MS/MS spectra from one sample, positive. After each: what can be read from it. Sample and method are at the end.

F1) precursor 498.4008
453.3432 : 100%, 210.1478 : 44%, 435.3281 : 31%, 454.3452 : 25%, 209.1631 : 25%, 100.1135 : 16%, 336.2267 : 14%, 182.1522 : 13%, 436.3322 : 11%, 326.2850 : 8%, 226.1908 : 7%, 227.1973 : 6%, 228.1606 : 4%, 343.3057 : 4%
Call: Best ion formula, uncertain: C25H56NO8+. This spectrum alone may not be enough to confirm it. (p = 0.57). Elutes at 192 s.

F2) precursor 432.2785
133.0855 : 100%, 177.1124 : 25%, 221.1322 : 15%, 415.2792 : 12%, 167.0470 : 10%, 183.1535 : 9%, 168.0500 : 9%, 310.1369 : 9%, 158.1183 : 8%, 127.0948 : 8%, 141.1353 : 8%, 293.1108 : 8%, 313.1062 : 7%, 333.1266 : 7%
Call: Best ion formula, uncertain: C18H42NO10+. This spectrum alone may not be enough to confirm it. (p = 0.64). Elutes at 172 s.
Structure candidates for C18H38O10 [M+NH4]+, most likely first: Nonaethylene glycol, OCCOCCOCCOCCOCCOCCOCCOCCOCCO, p=0.41; something else, p=0.59

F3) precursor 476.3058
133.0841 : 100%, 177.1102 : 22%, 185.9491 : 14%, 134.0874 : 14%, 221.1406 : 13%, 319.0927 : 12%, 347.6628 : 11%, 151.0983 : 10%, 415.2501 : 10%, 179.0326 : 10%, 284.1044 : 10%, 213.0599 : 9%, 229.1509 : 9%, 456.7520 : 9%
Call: Best ion formula, uncertain: C20H46NO11+. Much of the strong signal is not assigned to this ion. Elutes at 179 s.

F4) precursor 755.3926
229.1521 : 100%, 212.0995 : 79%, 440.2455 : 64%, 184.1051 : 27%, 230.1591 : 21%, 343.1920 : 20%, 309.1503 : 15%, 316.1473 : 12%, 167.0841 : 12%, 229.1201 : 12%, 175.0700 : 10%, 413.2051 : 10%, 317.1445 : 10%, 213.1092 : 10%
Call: Main product ions: 175.0700 C6H11N2O4+, 167.0841 C13H11+. Ion C33H55N8O12+, likely [M+H]+ of C33H54N8O12; structure open. (p = 0.83). Elutes at 197 s.

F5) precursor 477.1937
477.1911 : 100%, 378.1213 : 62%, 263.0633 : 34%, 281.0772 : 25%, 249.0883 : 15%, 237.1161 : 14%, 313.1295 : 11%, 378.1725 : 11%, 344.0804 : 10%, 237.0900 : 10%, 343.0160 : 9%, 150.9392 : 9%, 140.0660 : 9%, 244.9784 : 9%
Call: Ion C20H30N4NaO8+, likely [M+Na]+ of C20H30N4O8; structure open. Likely class: Polypeptides. This ion alone may not settle the call. (p = 0.92). Elutes at 134 s.

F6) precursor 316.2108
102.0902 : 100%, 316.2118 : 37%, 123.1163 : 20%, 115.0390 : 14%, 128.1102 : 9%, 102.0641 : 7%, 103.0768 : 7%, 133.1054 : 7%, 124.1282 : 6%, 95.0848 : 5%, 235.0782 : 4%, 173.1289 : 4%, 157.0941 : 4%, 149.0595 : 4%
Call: Best ion formula, uncertain: C16H30NO5+. This spectrum alone may not be enough to confirm it. (p = 0.59). Elutes at 141 s.

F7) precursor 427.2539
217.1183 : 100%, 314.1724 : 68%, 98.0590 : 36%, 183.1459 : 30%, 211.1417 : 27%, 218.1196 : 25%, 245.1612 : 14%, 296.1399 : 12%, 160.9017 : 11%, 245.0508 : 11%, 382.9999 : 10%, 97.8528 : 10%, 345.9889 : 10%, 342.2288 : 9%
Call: Fragment formulas: 296.1399 C17H18N3O2+, 245.1612 C10H21N4O3+, 217.1183 C9H17N2O4+, 98.0590 C5H8NO+. Best ion formula, uncertain: C20H35N4O6+. (p = 0.66). Elutes at 88 s.
Structure candidates for C20H34N4O6 [M+H]+, most likely first: CCC(C)C(N)C(=O)N1CCCC1C(=O)N1CCCC1C(=O)NC(C(=O)O)C(C)O (in silico), p=0.05; CC(C)CC(N)C(=O)N1CCCC1C(=O)N1CCCC1C(=O)NC(C(=O)O)C(C)O (in silico), p=0.05; something else, p=0.90

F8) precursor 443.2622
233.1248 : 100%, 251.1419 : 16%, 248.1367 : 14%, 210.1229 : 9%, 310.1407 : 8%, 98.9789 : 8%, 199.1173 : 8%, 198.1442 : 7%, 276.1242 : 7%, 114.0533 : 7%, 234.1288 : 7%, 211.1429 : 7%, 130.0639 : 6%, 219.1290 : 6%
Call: Best ion formula, uncertain: C22H36N4NaO4+. This spectrum alone may not be enough to confirm it. (p = 0.54). Elutes at 171 s.

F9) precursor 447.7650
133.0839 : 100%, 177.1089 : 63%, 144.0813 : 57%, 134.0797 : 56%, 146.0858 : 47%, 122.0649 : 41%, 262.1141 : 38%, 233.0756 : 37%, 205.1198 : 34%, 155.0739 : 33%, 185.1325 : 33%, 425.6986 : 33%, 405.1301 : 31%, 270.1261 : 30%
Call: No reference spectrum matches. No formula scored well. Fragments with one fitting formula: 144.0813 C10H10N+, 134.0797 C5H12NO3+. Elutes at 214 s.

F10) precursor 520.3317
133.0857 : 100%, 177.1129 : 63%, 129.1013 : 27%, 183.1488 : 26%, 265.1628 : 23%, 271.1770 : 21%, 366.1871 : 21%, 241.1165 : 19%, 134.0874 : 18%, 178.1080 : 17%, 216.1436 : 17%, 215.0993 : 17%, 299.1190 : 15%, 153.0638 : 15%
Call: Best ion formula, uncertain: C22H50NO12+. A better scan would help confirm this. Elutes at 185 s.

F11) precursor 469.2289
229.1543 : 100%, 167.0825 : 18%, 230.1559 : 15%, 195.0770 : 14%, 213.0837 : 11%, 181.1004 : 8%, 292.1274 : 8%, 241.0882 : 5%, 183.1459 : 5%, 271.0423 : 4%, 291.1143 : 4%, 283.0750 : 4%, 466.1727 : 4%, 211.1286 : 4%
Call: Main product ions: 229.1543 C11H21N2O3+, 167.0825 C8H11N2O2+. Best ion formula, uncertain: C21H33N4O8+. (p = 0.58). Elutes at 172 s.

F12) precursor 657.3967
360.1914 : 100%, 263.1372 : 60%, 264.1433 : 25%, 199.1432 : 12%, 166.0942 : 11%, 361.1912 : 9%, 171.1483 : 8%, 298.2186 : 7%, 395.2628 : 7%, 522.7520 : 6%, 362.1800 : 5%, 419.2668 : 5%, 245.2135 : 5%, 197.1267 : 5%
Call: Fragment formulas: 360.1914 C19H26N3O4+, 263.1372 C14H19N2O3+. Ion C34H53N6O7+, likely [M+H]+ of C34H52N6O7; structure open. (p = 0.73). Elutes at 217 s.
Structure candidates for C34H52N6O7 [M+H]+, most likely first: CC(C)C(N)C(=O)NC(C(=O)NC(C(=O)N1CCCC1C(=O)N1CCCC1C(=O)NC(Cc1ccccc1)C(=O)O)C(C)C)C(C)C, p=0.20; something else, p=0.80

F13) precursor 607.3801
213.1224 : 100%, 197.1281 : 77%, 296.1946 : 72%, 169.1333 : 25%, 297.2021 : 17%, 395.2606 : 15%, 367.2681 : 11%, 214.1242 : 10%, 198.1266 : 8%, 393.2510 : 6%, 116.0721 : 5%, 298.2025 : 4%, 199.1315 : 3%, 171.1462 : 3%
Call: [M+H]+ of C30H50N6O7; a weak lead is CC(C)C(NC(=O)C1CCCN1)C(=O)NC(C(=O)NC(C(=O)N1CCCC1C(=O)N1CCCC1C(=O)O)C(C)C)C(C)C or something close to it. (p = 0.63). Elutes at 179 s.
Structure candidates for C30H50N6O7 [M+H]+, most likely first: CC(C)C(NC(=O)C1CCCN1)C(=O)NC(C(=O)NC(C(=O)N1CCCC1C(=O)N1CCCC1C(=O)O)C(C)C)C(C)C, p=0.63; CC(C)C(N)C(=O)N1CCCC1C(=O)NC(C(=O)NC(C(=O)N1CCCC1C(=O)N1CCCC1C(=O)O)C(C)C)C(C)C (in silico), p=0.04; something else, p=0.33

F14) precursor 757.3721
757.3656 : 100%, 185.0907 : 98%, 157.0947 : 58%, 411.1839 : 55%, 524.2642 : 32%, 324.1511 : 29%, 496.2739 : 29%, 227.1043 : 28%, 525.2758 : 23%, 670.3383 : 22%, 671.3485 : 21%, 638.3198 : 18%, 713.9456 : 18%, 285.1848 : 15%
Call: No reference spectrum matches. No formula scored well. Elutes at 155 s.

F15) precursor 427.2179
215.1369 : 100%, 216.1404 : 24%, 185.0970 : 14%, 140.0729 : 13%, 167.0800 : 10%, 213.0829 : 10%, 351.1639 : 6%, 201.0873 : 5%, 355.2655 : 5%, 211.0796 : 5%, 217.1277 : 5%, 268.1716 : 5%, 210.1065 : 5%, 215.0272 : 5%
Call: Assigned ions: 215.1369 C10H19N2O3+, 185.0970 C13H13O+, 167.0800 C8H11N2O2+. Best ion formula, uncertain: C19H31N4O7+. (p = 0.58). Elutes at 136 s.

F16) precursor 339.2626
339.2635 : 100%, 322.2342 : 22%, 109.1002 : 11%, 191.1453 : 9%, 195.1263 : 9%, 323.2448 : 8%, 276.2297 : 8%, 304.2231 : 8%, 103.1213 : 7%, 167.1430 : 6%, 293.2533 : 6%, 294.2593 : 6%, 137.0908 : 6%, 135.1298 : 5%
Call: Main product ions: 322.2342 C19H32NO3+, 276.2297 C18H30NO+, 167.1430 C11H19O+, 137.0908 C4H13N2O3+, 109.1002 C8H13+. Best ion formula, uncertain: C19H35N2O3+. Elutes at 223 s.

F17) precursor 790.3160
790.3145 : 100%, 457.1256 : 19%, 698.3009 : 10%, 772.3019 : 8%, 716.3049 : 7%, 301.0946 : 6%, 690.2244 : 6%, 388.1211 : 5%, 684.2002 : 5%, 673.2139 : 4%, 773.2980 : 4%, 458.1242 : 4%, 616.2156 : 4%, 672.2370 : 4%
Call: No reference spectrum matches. No formula scored well. Mass differences fit H2O to 772.3019. Elutes at 176 s.

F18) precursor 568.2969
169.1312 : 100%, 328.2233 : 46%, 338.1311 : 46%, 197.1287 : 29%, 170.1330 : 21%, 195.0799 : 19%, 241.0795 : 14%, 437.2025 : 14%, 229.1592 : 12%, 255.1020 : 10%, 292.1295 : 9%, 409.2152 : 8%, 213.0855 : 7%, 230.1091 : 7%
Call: Assigned ions: 328.2233 C16H30N3O4+, 229.1592 C16H21O+, 197.1287 C10H17N2O2+, 195.0799 C14H11O+. Ion C26H42N5O9+, likely [M+H]+ of C26H41N5O9; structure open. Likely class: Polypeptides. (p = 0.76). Elutes at 195 s.

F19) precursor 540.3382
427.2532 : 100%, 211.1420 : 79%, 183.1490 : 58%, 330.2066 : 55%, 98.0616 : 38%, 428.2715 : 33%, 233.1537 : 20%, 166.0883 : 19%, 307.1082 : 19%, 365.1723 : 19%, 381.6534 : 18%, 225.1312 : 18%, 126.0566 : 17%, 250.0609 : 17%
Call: Peaks explained: 427.2532 C20H35N4O6+, 183.1490 C10H19N2O+. Best ion formula, uncertain: C26H46N5O7+. (p = 0.71). Elutes at 185 s.
Structure candidates for C26H45N5O7 [M+H]+, most likely first: CCC(C)C(N)C(=O)N1CCCC1C(=O)N1CCCC1C(=O)NC(CC(C)C)C(=O)NC(C(=O)O)C(C)O, p=0.09; CCC(C)C(N)C(=O)N1CCCC1C(=O)N1CCCC1C(=O)NC(C(=O)NC(C(=O)O)C(C)O)C(C)CC (in silico), p=0.03; something else, p=0.88

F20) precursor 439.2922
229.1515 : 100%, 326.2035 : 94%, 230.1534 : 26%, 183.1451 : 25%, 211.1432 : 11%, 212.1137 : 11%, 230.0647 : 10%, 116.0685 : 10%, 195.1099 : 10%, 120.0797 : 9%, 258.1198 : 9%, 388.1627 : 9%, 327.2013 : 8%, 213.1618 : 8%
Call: Main product ions: 327.2013 C15H27N4O4+, 213.1618 C16H21+, 211.1432 C11H19N2O2+, 120.0797 C8H10N+. Best ion formula, uncertain: C22H39N4O5+. Much of the strong signal is not assigned to this ion. Elutes at 188 s.

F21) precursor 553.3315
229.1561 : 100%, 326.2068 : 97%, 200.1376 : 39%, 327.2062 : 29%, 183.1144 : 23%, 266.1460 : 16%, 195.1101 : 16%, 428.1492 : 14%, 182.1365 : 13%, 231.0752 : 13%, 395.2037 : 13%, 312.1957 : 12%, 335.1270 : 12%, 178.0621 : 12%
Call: Best ion formula, uncertain: C26H45N6O7+. This spectrum alone may not be enough to confirm it. (p = 0.67). Elutes at 196 s.
Structure candidates for C26H44N6O7 [M+H]+, most likely first: CC(C)CC(N)C(=O)N1CCCC1C(=O)NC(C(=O)N1CCCC1C(=O)NC(CCC(N)=O)C(=O)O)C(C)C, p=0.27; CCC(C)C(N)C(=O)N1CCCC1C(=O)NC(C(=O)N1CCCC1C(=O)NC(CCC(N)=O)C(=O)O)C(C)C (in silico), p=0.04; something else, p=0.69

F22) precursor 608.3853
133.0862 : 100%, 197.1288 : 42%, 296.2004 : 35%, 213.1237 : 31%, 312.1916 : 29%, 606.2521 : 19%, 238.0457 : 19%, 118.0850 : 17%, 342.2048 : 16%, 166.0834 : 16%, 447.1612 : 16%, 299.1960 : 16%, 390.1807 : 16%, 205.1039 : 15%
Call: Best ion formula, uncertain: C26H58NO14+. A better scan would help confirm this. Much of the strong signal is not assigned to this ion. Elutes at 196 s.

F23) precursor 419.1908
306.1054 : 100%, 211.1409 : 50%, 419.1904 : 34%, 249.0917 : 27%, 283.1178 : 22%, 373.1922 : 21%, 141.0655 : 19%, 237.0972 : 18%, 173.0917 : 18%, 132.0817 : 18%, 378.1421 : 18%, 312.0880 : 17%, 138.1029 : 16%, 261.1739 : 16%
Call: Ion C18H28N4NaO6+, likely [M+Na]+ of C18H28N4O6; structure open. This ion alone may not settle the call. (p = 0.89). Elutes at 168 s.

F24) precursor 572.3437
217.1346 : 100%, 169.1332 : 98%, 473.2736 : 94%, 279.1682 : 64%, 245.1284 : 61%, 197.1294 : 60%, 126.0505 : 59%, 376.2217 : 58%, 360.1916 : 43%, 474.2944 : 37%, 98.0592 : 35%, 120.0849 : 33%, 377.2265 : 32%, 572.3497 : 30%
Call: Main product ions: 473.2736 C25H37N4O5+, 217.1346 C13H17N2O+, 169.1332 C9H17N2O+. [M+H]+ of C30H45N5O6; a weak lead is CC(C)CC(NC(=O)C(Cc1ccccc1)NC(=O)C1CCCN1C(=O)C1CCCN1C(=O)C(N)C(C)C)C(=O)O or something close to it. (p = 0.51). Elutes at 221 s.
Structure candidates for C30H45N5O6 [M+H]+, most likely first: CC(C)CC(NC(=O)C(Cc1ccccc1)NC(=O)C1CCCN1C(=O)C1CCCN1C(=O)C(N)C(C)C)C(=O)O, p=0.51; CCC(C)C(NC(=O)C(Cc1ccccc1)NC(=O)C1CCCN1C(=O)C1CCCN1C(=O)C(N)C(C)C)C(=O)O (in silico), p=0.05; something else, p=0.44

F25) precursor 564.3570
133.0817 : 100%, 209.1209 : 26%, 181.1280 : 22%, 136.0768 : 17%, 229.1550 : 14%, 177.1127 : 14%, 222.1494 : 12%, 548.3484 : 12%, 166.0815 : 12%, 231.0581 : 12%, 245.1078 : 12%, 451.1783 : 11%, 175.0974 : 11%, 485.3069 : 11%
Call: Best ion formula, uncertain: C24H54NO13+. A better scan would help confirm this. Much of the strong signal is not assigned to this ion. Elutes at 190 s.

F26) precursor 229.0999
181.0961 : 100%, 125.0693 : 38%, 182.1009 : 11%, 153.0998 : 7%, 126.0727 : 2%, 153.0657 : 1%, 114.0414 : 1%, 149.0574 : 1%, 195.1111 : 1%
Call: [M+H]+ of C10H16N2O2S; a weak lead is cyclo(methionylpropyl), CSCCC1NC(=O)C2CCCN2C1=O or something close to it. (p = 0.60). Elutes at 136 s.
Structure candidates for C10H16N2O2S [M+H]+, most likely first: cyclo(methionylpropyl), CSCCC1NC(=O)C2CCCN2C1=O, p=0.60; something else, p=0.40

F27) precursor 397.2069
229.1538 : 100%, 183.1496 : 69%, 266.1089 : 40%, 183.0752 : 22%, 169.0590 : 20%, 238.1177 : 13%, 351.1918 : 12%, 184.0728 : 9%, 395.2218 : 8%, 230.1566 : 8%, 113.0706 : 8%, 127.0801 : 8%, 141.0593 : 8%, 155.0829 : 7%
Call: Fragments: 229.1538 C11H21N2O3+, 183.1496 C10H19N2O+, 183.0752 C8H11N2O3+. Ion C18H29N4O6+, likely [M+H]+ of C18H28N4O6; structure open. (p = 0.75). Elutes at 166 s.

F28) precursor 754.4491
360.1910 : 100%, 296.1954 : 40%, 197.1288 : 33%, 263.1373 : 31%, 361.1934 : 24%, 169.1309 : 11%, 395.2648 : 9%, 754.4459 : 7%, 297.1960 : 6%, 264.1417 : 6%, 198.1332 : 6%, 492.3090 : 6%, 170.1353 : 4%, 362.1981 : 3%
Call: Assigned ions: 296.1954 C15H26N3O3+, 263.1373 C14H19N2O3+, 197.1288 C10H17N2O2+. Ion C39H60N7O8+, likely [M+H]+ of C39H59N7O8; structure open. (p = 0.88). Elutes at 225 s.
Structure candidates for C39H59N7O8 [M+H]+, most likely first: CC(C)C(N)C(=O)N1CCCC1C(=O)NC(C(=O)NC(C(=O)N1CCCC1C(=O)N1CCCC1C(=O)NC(Cc1ccccc1)C(=O)O)C(C)C)C(C)C (in silico), p=0.12; something else, p=0.88

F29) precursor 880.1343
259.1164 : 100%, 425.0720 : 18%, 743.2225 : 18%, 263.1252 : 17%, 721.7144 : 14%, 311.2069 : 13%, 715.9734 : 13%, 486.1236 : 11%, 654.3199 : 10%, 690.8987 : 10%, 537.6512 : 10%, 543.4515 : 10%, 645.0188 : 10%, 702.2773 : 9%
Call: Best ion formula, uncertain: C26H41N7O19P3S+. (p = 0.63). Elutes at 131 s.

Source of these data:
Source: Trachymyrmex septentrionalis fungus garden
Mass spectrometer: maXis
Extract: DCM:MeOH 2:1
Material: fungus garden
Method: C18 UHPLC, maXis Q-TOF ESI
Study: 20180213 NSF FGA metadata MassIVE
Keywords: Fungus-growing Ants, Trachymyrmex septentrionalis
Repository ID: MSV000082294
